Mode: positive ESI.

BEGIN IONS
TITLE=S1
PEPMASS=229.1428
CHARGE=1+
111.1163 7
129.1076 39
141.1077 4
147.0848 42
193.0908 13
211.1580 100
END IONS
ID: Ion formula probably C12H21O4+. This scan alone may not settle the call. Much of the strong signal is not assigned to this ion. Retention time: 45 s.

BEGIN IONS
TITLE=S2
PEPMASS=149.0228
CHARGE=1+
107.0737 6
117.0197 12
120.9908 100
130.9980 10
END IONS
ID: Ion formula probably C8H5O3+. This scan alone may not settle the call. Retention time: 45 s.

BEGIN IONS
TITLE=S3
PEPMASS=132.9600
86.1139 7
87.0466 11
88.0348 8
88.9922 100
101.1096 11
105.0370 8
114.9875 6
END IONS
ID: Reads as inorganic or metal-containing ion. This scan alone may not settle the call. Retention time: 45 s.

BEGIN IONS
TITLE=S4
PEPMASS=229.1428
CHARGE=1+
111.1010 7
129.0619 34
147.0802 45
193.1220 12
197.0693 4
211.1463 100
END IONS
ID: Ion formula probably C12H21O4+. This scan alone may not settle the call. Much of the strong signal is not assigned to this ion. Retention time: 44 s.

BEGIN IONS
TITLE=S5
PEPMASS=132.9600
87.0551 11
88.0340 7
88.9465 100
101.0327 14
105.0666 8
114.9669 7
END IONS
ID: Reads as inorganic or metal-containing ion. This scan alone may not settle the call. Retention time: 41 s.

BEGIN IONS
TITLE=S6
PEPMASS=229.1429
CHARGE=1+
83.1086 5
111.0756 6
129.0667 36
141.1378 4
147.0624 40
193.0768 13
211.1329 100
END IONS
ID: Ion formula probably C12H21O4+. This scan alone may not settle the call. Retention time: 41 s.
Peak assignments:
- 211.1329: C12H19O3+ (loss of H2O)

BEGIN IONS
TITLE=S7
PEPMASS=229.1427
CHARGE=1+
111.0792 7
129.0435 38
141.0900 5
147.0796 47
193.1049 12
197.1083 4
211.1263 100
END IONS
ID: Ion formula probably C12H21O4+. This scan alone may not settle the call. Much of the strong signal is not assigned to this ion. Retention time: 42 s.

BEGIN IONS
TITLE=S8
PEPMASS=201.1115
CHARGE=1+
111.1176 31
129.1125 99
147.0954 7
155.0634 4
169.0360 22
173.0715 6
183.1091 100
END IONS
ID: Ion formula probably C10H17O4+. This scan alone may not settle the call. Retention time: 43 s.

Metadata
Instrument: LTQ Orbitrap Velos (Thermo Scientific)
Sample: run type: pooled QC
Study: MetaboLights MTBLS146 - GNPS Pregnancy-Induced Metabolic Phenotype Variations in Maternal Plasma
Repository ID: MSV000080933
